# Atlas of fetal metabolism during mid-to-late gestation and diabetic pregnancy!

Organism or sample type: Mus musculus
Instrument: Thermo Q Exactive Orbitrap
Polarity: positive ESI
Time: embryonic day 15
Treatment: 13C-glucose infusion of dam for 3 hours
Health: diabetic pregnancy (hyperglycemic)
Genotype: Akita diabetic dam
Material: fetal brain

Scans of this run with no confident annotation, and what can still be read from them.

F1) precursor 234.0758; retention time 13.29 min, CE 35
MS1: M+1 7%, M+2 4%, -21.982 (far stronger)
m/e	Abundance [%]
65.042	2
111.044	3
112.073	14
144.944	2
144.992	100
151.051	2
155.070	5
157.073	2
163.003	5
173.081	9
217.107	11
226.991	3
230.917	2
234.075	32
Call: Tentatively C[N+](C)(CCO)CCCS(=O)(=O)[O-] (C7H17NO4S, [M+Na]+). Likely class: Organic sulfonic acids and derivatives.
Candidates for C7H17NO4S [M+Na]+, with the chance of each: C[N+](C)(CCO)CCCS(=O)(=O)[O-] (0.59); something else (0.41)
Peak formulas, by exact mass: 112.073: C4H11NNaO+; 144.992: C3H6NaO3S+; 163.003: C3H8NaO4S+; 234.075: C7H17NNaO4S+ (precursor)

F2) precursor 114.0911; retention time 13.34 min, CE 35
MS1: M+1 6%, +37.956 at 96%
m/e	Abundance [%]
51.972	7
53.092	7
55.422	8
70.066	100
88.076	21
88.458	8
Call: Ion formula C6H12NO+; adduct and structure open.
Candidates for C6H11NO [M+H]+, with the chance of each: 2,4,5-trimethyl-2,5-dihydro-1,3-oxazole, CC1=NC(C)OC1C (0.26); something else (0.74)
Peak formulas, by exact mass: 70.066: C4H8N+; 88.076: C4H10NO+

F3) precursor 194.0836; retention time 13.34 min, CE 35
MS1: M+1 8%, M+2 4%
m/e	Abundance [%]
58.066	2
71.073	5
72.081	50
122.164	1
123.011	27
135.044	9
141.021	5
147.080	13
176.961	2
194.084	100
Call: Tentative composition C7H16NO3S+.
Peak formulas, by exact mass: 72.081: C4H10N+; 123.011: C3H7O3S+; 194.084: C7H16NO3S+ (precursor)

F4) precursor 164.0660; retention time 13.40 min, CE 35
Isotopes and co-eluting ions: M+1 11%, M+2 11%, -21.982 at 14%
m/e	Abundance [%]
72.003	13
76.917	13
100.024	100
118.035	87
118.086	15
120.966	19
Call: Likely magnesium adduct ion: MgC6H10N3O+. A better scan would help confirm this.

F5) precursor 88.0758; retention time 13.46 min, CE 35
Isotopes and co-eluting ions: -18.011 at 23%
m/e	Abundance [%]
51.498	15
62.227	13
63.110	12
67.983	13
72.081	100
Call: Tentative composition C4H10NO+.

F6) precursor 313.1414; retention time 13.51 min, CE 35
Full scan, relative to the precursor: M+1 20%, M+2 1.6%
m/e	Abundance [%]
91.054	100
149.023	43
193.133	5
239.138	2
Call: [M+H]+ of C19H20O4; probably Benzyl butyl phthalate, CCCCOC(=O)c1ccccc1C(=O)OCc1ccccc1 or a near isomer. Likely class: Benzene and substituted derivatives.
Candidates for C19H20O4 [M+H]+, with the chance of each: Benzyl butyl phthalate, CCCCOC(=O)c1ccccc1C(=O)OCc1ccccc1 (0.86); something else (0.14)
Peak formulas, by exact mass: 91.054: C7H7+; 149.023: C8H5O3+

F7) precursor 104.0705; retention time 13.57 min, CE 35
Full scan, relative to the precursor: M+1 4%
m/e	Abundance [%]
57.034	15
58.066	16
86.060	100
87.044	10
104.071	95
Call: Tentatively 3-aminoisobutanoic acid, CC(CN)C(=O)O (C4H9NO2, [M+H]+).
Candidates for C4H9NO2 [M+H]+, with the chance of each: 3-aminoisobutanoic acid, CC(CN)C(=O)O (0.62); something else (0.38)
Peak formulas, by exact mass: 57.034: C3H5O+; 58.066: C3H8N+; 86.060: C4H8NO+; 87.044: C4H7O2+; 104.071: C4H10NO2+ (precursor)

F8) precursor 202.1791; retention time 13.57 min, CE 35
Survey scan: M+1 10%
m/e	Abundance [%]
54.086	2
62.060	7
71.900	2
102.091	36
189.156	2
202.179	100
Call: Likely 4-Hydroxy-1-(2-hydroxyethyl)-2,2,6,6-tetramethylpiperidine, CC1(C)CC(O)CC(C)(C)N1CCO (C11H23NO2, [M+H]+).
Candidates for C11H23NO2 [M+H]+, with the chance of each: 4-Hydroxy-1-(2-hydroxyethyl)-2,2,6,6-tetramethylpiperidine, CC1(C)CC(O)CC(C)(C)N1CCO (0.77); something else (0.23)
Peak formulas, by exact mass: 62.060: C2H8NO+; 102.091: C5H12NO+; 202.179: C11H24NO2+ (precursor)

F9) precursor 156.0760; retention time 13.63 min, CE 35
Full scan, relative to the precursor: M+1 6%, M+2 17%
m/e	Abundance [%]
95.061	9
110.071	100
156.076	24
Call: Likely formula C6H9N3O2 ([M+H]+, ion C6H10N3O2+).
Candidates for C6H9N3O2 [M+H]+, with the chance of each: histidine, NC(Cc1c[nH]cn1)C(=O)O (0.33); 3-Imidazolyl-alanine, NC(Cc1ncc[nH]1)C(=O)O (0.06); Cc1ncc(N)n1CC(=O)O (in silico) (0.03); something else (0.58)
Peak formulas, by exact mass: 95.061: C5H7N2+; 110.071: C5H8N3+; 156.076: C6H10N3O2+ (precursor)

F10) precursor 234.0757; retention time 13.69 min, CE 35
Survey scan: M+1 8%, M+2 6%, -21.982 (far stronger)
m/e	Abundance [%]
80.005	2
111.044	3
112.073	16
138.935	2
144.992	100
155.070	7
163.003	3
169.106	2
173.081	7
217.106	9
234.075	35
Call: Tentatively C[N+](C)(CCO)CCCS(=O)(=O)[O-] (C7H17NO4S, [M+Na]+). Likely class: Organic sulfonic acids and derivatives.
Candidates for C7H17NO4S [M+Na]+, with the chance of each: C[N+](C)(CCO)CCCS(=O)(=O)[O-] (0.59); something else (0.41)
Peak formulas, by exact mass: 112.073: C4H11NNaO+; 144.992: C3H6NaO3S+; 234.075: C7H17NNaO4S+ (precursor)

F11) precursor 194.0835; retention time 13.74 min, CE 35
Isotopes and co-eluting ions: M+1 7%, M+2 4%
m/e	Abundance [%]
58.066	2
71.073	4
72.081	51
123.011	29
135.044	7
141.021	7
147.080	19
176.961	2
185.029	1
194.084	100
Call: Tentative composition C7H16NO3S+.
Peak formulas, by exact mass: 72.081: C4H10N+; 123.011: C3H7O3S+; 194.084: C7H16NO3S+ (precursor)

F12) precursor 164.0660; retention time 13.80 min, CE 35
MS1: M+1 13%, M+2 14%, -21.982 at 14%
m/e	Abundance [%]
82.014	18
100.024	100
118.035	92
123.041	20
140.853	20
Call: Likely magnesium adduct ion: MgC6H10N3O+.

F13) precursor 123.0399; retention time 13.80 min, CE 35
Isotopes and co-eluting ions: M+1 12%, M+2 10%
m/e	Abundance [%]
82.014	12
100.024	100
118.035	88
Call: Likely magnesium adduct ion: MgC4H7N2O+.

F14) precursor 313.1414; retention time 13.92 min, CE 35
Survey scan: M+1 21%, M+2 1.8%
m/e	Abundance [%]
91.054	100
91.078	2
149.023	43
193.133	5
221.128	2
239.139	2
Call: [M+H]+ of C19H20O4; probably Benzyl butyl phthalate, CCCCOC(=O)c1ccccc1C(=O)OCc1ccccc1 or a near isomer.
Candidates for C19H20O4 [M+H]+, with the chance of each: Benzyl butyl phthalate, CCCCOC(=O)c1ccccc1C(=O)OCc1ccccc1 (0.86); something else (0.14)
Peak formulas, by exact mass: 91.054: C7H7+; 149.023: C8H5O3+

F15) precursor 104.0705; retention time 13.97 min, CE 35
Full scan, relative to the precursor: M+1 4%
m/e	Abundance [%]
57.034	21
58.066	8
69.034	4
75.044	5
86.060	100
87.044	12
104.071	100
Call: Tentatively 3-aminoisobutanoic acid, CC(CN)C(=O)O (C4H9NO2, [M+H]+).
Candidates for C4H9NO2 [M+H]+, with the chance of each: 3-aminoisobutanoic acid, CC(CN)C(=O)O (0.62); something else (0.38)
Peak formulas, by exact mass: 57.034: C3H5O+; 58.066: C3H8N+; 75.044: C3H7O2+; 86.060: C4H8NO+; 87.044: C4H7O2+; 104.071: C4H10NO2+ (precursor)
